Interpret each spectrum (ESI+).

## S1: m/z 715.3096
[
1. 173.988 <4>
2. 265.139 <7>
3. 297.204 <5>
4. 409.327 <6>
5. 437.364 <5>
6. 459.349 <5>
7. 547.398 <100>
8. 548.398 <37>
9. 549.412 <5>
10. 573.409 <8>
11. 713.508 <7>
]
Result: Formula: undetermined. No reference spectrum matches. tR 652 s.

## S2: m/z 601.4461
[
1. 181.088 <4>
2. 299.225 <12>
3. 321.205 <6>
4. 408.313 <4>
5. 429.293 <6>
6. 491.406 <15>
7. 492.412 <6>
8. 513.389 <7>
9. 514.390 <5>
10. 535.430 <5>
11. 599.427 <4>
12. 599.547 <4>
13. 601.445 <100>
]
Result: Ion formula probably C35H62NaO6+. tR 678 s.
Annotated peaks: 429.293: C25H42NaO4+ (loss of C10H20O2) | 601.445: C35H62NaO6+ precursor

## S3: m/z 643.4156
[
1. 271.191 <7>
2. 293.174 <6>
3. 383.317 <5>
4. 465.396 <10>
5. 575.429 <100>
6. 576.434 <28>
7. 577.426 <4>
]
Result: Ranked ion formulas (unconfirmed): C36H60NaO8+, score 0.32. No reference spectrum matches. tR 675 s.

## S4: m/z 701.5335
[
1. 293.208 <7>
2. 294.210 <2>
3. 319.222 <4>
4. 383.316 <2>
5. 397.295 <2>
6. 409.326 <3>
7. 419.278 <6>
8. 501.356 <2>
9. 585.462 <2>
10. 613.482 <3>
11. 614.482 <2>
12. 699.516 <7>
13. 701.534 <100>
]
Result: Ion formula probably C41H74NaO7+. tR 695 s.
Annotated peaks: 319.222: C18H32NaO3+ | 501.356: C29H50NaO5+ | 701.534: C41H74NaO7+ precursor

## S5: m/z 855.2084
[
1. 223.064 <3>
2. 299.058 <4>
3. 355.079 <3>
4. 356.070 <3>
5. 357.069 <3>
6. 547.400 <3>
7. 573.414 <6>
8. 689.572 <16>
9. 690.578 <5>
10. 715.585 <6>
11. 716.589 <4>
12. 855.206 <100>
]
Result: Reads as siloxane background ion. A better scan would help confirm this. tR 655 s.

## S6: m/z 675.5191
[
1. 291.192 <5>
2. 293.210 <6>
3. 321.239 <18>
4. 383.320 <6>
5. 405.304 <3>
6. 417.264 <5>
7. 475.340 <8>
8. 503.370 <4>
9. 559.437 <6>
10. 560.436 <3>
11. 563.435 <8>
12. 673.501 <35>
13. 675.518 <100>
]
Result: Ion formula probably C39H72NaO7+. A better scan would help confirm this. tR 688 s.

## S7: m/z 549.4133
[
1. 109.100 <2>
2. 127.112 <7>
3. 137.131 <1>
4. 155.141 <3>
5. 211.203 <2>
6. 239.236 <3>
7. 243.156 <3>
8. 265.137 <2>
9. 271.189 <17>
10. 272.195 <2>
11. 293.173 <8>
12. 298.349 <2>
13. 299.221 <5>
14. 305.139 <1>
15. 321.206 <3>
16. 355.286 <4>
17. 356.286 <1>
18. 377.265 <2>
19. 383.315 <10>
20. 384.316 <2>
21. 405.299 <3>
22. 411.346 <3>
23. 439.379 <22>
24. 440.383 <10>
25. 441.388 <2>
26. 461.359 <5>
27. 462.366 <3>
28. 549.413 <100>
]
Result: Ion formula probably C31H58NaO6+. tR 674 s.
Annotated peaks: 127.112: C8H15O+ | 211.203: C14H27O+ | 239.236: C16H31O+ | 321.206: C17H30NaO4+ | 355.286: C21H39O4+ (loss of C10H19NaO2) | 377.265: C21H38NaO4+ (loss of C10H20O2) | 405.299: C23H42NaO4+ (loss of C8H16O2) | 549.413: C31H58NaO6+ precursor

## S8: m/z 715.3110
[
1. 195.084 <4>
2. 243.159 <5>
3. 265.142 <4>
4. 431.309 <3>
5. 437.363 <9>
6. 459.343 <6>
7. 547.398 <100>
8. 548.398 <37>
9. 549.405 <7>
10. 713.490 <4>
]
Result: Formula: undetermined. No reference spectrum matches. tR 650 s.

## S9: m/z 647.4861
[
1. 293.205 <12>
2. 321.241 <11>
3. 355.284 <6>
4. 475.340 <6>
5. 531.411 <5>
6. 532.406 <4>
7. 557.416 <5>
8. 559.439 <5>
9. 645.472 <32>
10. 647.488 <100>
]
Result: Ion formula probably C37H68NaO7+. A better scan would help confirm this. tR 662 s.
Annotated peaks: 293.205: C16H30NaO3+ | 355.284: C21H39O4+ | 475.340: C27H48NaO5+ (loss of C10H20O2) | 559.439: C35H59O5+ (loss of C2H9NaO2) | 647.488: C37H68NaO7+ precursor

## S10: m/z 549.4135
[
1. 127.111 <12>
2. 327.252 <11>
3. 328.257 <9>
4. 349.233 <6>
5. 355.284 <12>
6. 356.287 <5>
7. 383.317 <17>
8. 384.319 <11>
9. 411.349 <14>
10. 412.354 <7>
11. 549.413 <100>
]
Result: Ion formula probably C31H58NaO6+. tR 668 s.
Annotated peaks: 127.111: C8H15O+ | 349.233: C19H34NaO4+ | 383.317: C23H43O4+ (loss of C8H15NaO2) | 411.349: C25H47O4+ (loss of C6H11NaO2) | 549.413: C31H58NaO6+ precursor

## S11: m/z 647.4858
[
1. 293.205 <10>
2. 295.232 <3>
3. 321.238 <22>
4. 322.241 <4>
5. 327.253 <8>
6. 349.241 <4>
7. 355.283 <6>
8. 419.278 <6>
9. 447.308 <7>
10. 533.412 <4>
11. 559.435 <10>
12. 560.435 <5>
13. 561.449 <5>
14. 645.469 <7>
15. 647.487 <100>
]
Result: Ion formula probably C37H68NaO7+. tR 665 s.
Annotated peaks: 293.205: C16H30NaO3+ | 327.253: C19H35O4+ | 419.278: C23H40NaO5+ | 447.308: C25H44NaO5+ | 533.412: C31H58NaO5+ (loss of C6H10O2) | 647.487: C37H68NaO7+ precursor

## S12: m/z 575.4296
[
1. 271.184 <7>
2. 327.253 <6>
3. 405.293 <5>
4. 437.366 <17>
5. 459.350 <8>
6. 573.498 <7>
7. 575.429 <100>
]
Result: Ion formula C33H60NaO6+; adduct and structure open. A better scan would help confirm this. tR 672 s.

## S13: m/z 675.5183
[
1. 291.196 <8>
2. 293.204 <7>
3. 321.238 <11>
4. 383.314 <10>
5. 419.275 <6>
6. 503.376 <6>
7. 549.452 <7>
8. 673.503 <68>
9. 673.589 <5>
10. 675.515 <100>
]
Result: Ion formula probably C39H72NaO7+. A better scan would help confirm this. tR 686 s.

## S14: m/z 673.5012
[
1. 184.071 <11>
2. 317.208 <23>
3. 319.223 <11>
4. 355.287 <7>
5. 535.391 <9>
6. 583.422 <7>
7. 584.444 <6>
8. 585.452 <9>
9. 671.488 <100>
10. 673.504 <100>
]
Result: Ion formula probably C39H70NaO7+. A better scan would help confirm this. tR 659 s.

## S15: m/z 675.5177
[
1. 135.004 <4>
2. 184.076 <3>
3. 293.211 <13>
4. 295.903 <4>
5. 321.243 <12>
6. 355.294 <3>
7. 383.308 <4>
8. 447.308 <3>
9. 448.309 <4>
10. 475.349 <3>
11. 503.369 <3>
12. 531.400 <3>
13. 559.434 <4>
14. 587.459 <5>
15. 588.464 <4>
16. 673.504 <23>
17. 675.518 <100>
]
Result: Ion formula probably C39H72NaO7+. A better scan would help confirm this. tR 689 s.
Annotated peaks: 135.004: C5H4NaO3+ | 293.211: C18H29O3+ | 321.243: C20H33O3+ | 355.294: C23H40NaO+ | 447.308: C25H44NaO5+ | 503.369: C29H52NaO5+ (loss of C10H20O2) | 531.400: C31H56NaO5+ (loss of C8H16O2) | 559.434: C33H60NaO5+ (loss of C6H12O2) | 587.459: C35H64NaO5+ (loss of C4H8O2) | 675.518: C39H72NaO7+ precursor

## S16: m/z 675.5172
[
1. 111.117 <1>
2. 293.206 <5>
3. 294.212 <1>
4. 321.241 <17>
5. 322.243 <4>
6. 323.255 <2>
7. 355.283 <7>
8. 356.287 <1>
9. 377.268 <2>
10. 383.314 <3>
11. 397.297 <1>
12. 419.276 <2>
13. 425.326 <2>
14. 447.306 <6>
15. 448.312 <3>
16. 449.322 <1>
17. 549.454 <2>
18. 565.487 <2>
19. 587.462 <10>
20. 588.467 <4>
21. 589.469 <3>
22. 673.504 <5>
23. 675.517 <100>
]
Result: Ion formula probably C39H72NaO7+. tR 692 s.
Annotated peaks: 111.117: C8H15+ | 293.206: C16H30NaO3+ | 397.297: C23H41O5+ | 419.276: C23H40NaO5+ | 447.306: C25H44NaO5+ | 549.454: C34H61O5+ (loss of C5H11NaO2) | 675.517: C39H72NaO7+ precursor

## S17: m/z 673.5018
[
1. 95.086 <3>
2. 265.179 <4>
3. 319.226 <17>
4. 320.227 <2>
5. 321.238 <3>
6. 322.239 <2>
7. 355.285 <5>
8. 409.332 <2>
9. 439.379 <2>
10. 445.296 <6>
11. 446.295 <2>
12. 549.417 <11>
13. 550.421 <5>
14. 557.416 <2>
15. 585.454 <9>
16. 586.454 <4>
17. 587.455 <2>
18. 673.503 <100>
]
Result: Ion formula probably C39H70NaO7+. tR 673 s.
Annotated peaks: 95.086: C7H11+ | 265.179: C16H25O3+ | 321.238: C18H34NaO3+ | 355.285: C21H39O4+ | 409.332: C25H45O4+ | 439.379: C27H51O4+ | 549.417: C33H57O6+ (loss of C6H13NaO) | 557.416: C33H58NaO5+ (loss of C6H12O2) | 585.454: C37H61O5+ (loss of C2H9NaO2) | 673.503: C39H70NaO7+ precursor

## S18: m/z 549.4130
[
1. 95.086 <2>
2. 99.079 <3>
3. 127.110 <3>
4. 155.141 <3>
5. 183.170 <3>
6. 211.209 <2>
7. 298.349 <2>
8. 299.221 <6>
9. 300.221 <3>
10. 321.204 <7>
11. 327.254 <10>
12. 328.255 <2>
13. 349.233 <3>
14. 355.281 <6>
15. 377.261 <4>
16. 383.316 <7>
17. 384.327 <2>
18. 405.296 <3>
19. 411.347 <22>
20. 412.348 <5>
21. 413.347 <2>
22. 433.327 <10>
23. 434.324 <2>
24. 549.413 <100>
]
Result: Ion formula probably C31H58NaO6+. tR 670 s.
Annotated peaks: 95.086: C7H11+ | 99.079: C6H11O+ | 155.141: C10H19O+ | 321.204: C17H30NaO4+ | 327.254: C19H35O4+ | 349.233: C19H34NaO4+ | 377.261: C21H38NaO4+ (loss of C10H20O2) | 383.316: C23H43O4+ (loss of C8H15NaO2) | 405.296: C23H42NaO4+ (loss of C8H16O2) | 411.347: C25H47O4+ (loss of C6H11NaO2) | 433.327: C25H46NaO4+ (loss of C6H12O2) | 549.413: C31H58NaO6+ precursor

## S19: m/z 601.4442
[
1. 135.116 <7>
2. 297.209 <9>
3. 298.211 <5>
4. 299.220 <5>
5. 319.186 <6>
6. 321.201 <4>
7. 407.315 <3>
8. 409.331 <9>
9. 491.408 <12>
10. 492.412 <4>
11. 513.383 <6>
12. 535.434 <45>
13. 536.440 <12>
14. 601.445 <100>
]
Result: Ion formula probably C35H62NaO6+. tR 681 s.
Annotated peaks: 135.116: C10H15+ | 321.201: C17H30NaO4+ | 601.445: C35H62NaO6+ precursor

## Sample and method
Source given for the study: food metagenome
Acquired on: maXis
Material: cow milk
Extract: ethanol
Method: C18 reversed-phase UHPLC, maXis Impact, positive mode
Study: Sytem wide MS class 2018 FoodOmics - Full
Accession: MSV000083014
